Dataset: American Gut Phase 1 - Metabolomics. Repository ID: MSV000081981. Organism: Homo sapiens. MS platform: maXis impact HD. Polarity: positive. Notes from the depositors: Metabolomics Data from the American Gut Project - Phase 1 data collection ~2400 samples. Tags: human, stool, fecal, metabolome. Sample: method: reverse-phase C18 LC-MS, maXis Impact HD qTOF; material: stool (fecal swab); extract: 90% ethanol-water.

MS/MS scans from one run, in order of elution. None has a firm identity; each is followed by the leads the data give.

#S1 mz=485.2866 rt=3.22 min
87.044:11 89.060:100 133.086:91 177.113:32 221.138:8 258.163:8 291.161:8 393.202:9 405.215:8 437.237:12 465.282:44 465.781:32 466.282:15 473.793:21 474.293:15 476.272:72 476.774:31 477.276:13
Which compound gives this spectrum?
Small ions: 89.060 C4H9O2+, 87.044 C4H7O2+. No confident formula. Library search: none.

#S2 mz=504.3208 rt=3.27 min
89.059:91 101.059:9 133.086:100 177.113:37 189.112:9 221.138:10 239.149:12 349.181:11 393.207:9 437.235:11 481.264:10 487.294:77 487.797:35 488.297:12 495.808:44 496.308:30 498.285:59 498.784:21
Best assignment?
Precursor loses NH3 to 487.294. Small ions: 89.059 C4H9O2+. No confident formula. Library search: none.

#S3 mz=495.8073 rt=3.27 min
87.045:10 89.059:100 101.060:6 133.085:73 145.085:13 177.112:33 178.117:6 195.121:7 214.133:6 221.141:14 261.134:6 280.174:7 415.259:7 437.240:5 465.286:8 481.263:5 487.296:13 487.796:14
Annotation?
Small ions: 101.060 C5H9O2+, 89.059 C4H9O2+, 87.045 C4H7O2+. No confident formula. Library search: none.

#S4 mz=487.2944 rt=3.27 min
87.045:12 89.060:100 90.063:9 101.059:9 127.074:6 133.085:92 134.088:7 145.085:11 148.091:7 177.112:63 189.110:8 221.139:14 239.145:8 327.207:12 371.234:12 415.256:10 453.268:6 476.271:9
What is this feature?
Small ions: 89.060 C4H9O2+, 87.045 C4H7O2+. No confident formula. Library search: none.

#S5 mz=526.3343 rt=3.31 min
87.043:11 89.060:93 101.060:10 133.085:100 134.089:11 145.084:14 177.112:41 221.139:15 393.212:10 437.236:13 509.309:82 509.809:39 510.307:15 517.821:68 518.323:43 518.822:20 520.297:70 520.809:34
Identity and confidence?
Precursor loses NH3 to 509.309. Small ions: 101.060 C5H9O2+, 89.060 C4H9O2+, 87.043 C4H7O2+. Tentative formulas, best first: C28H48NO8+ (score 0.13, explains 51%). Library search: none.

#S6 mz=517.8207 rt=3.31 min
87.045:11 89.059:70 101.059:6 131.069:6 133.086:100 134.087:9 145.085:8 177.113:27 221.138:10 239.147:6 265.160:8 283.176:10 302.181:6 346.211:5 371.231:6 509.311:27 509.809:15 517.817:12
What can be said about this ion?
Small ions: 89.059 C4H9O2+, 87.045 C4H7O2+. No confident formula. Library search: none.

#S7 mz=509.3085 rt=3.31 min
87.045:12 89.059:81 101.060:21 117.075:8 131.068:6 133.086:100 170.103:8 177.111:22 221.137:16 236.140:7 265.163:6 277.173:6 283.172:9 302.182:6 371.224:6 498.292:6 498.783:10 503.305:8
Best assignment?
Ion formula probably C26H46NaO8+. This scan alone may not settle the call. Confidence 0.79.
Peak assignments: 87.045 C4H7O2+; 89.059 C4H9O2+; 101.060 C5H9O2+; 221.137 C10H21O5+; 265.163 C12H25O6+

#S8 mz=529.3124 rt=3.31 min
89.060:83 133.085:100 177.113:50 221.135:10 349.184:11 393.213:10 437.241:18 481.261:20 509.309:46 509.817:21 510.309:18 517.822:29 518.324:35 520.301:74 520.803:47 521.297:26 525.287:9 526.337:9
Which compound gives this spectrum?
Small ions: 89.060 C4H9O2+. No confident formula. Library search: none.

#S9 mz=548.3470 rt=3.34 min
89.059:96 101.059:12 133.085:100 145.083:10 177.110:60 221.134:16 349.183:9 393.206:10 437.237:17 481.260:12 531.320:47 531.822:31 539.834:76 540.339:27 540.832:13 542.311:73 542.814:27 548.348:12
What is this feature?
Precursor loses NH3 to 531.320. Small ions: 89.059 C4H9O2+. No confident formula. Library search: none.

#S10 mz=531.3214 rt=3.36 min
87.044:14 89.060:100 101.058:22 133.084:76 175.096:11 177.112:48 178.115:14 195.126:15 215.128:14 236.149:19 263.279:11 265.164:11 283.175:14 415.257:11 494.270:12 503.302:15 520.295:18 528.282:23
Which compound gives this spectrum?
Small ions: 89.060 C4H9O2+, 87.044 C4H7O2+. No confident formula. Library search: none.

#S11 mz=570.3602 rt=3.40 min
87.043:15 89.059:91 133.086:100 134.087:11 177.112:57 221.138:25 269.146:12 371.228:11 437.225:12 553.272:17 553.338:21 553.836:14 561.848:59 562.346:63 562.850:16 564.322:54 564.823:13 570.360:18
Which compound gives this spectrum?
Small ions: 89.059 C4H9O2+, 87.043 C4H7O2+. No confident formula. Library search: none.

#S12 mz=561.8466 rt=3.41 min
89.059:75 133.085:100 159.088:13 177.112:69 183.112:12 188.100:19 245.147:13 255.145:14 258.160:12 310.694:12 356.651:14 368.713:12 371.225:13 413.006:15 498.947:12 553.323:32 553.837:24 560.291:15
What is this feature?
Small ions: 89.059 C4H9O2+. No confident formula. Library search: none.

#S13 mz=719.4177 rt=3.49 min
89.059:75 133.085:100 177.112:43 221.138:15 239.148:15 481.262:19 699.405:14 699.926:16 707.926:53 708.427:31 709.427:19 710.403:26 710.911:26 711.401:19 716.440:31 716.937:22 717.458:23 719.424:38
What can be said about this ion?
Small ions: 89.059 C4H9O2+. No confident formula. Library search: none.

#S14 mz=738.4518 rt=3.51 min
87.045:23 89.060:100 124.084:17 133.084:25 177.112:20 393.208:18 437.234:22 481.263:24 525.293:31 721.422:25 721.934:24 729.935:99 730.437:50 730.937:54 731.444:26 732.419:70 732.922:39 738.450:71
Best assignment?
Precursor loses NH3 to 721.422. Small ions: 89.060 C4H9O2+, 87.045 C4H7O2+. No confident formula. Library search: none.

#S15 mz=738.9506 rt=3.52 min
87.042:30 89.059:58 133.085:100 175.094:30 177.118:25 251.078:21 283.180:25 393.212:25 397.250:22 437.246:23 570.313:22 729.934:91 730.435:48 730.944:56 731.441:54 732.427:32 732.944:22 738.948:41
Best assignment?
Small ions: 89.059 C4H9O2+. No confident formula. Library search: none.

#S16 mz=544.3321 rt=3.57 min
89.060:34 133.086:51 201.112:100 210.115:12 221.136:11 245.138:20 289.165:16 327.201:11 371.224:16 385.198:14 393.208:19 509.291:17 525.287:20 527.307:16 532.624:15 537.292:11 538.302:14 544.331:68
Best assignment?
[M+NH4]+ of C24H46O12; best candidate, uncertain: O=C(CCCCCCC(=O)OCCOCCOCCOCCO)OCCOCCOCCOCCO. This scan alone may not settle the call. Confidence 0.54.
Ranked candidates for C24H46O12 [M+NH4]+: O=C(CCCCCCC(=O)OCCOCCOCCOCCO)OCCOCCOCCOCCO, p=54%; not listed, p=46%
Peak assignments: 89.060 C4H9O2+; 201.112 C10H17O4+; 245.138 C12H21O5+; 289.165 C14H25O6+; 327.201 C14H31O8+; 527.307 C24H47O12+ (loss of NH3); 544.331 C24H50NO12+ (precursor)

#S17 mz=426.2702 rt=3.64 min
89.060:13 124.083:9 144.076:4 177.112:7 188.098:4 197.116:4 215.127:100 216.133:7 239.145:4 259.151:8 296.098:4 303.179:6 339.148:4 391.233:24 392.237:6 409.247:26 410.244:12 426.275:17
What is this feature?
Likely formula C19H36O9 ([M+NH4]+, ion C19H40NO9+). This scan alone may not settle the call. Confidence 0.81.
Ranked candidates for C19H36O9 [M+NH4]+: O=C(O)CCCCCCCC(=O)OCCOCCOCCOCCOCCO (in silico), p=11%; not listed, p=89%
Peak assignments: 89.060 C4H9O2+; 215.127 C11H19O4+; 391.233 C19H35O8+ (loss of H2O + NH3)

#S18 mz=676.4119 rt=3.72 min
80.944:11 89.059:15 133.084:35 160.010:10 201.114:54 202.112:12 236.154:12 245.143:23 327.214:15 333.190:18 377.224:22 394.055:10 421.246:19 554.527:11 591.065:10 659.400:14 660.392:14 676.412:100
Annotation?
Small ions: 89.059 C4H9O2+. No confident formula. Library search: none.

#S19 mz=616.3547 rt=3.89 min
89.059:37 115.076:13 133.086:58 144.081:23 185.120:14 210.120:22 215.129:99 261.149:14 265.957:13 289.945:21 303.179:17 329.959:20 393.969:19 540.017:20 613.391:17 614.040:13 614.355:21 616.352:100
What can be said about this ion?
Small ions: 144.081 C10H10N+, 89.059 C4H9O2+. No confident formula. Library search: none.

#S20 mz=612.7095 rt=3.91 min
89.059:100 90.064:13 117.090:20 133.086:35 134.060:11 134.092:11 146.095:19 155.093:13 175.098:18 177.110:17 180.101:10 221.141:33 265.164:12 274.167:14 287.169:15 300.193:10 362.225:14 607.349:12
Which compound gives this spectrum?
Small ions: 146.095 C10H12N+, 89.059 C4H9O2+. No confident formula. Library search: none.

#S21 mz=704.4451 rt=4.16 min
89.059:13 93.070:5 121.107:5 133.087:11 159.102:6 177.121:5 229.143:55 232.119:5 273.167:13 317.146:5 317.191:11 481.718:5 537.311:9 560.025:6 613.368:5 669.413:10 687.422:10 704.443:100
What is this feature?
Likely formula C32H62O15 ([M+NH4]+, ion C32H66NO15+). This scan alone may not settle the call. Confidence 0.85.
Ranked candidates for C32H62O15 [M+NH4]+: O=C(O)CCCCCCCCC(=O)OCCOCCOCCOCCOCCOCCOCCOCCOCCOCCOCCO (in silico), p=10%; O=C(CCCCCCCCC(=O)OCCOCCOCCOCCOCCOCCO)OCCOCCOCCOCCOCCO (in silico), p=3%; not listed, p=87%
Peak assignments: 89.059 C4H9O2+; 93.070 C7H9+; 229.143 C12H21O4+; 232.119 C10H18NO5+; 273.167 C14H25O5+; 317.191 C23H25O+; 704.443 C32H66NO15+ (precursor)

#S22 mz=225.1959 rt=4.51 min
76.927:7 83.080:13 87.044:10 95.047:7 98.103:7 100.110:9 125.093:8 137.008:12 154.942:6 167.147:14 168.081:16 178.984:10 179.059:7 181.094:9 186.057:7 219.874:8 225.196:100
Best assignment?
Ion formula probably C13H25N2O+. This scan alone may not settle the call.

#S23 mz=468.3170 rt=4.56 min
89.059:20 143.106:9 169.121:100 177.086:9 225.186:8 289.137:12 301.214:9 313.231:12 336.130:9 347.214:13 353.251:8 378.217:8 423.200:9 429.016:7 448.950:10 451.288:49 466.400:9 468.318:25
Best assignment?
Precursor loses NH3 to 451.288. Small ions: 89.059 C4H9O2+. No confident formula. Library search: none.

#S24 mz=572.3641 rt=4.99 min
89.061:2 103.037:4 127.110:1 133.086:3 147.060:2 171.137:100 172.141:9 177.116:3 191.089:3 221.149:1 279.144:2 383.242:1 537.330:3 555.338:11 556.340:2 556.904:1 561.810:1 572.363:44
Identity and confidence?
Ion formula probably C26H54NO12+. Another ion of the same compound would help confirm this. Confidence 0.63.
Peak assignments: 171.137 C10H19O2+; 555.338 C26H51O12+ (loss of NH3); 572.363 C26H54NO12+ (precursor)

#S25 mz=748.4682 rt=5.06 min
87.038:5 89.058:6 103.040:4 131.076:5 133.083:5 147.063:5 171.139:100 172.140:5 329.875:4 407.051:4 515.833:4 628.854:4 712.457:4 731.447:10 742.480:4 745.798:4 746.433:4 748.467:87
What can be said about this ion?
Ion formula probably C34H70NO16+. Likely class: Carboxylic acids and derivatives. Confidence 0.60.
Peak assignments: 171.139 C10H19O2+; 748.467 C34H70NO16+ (precursor)
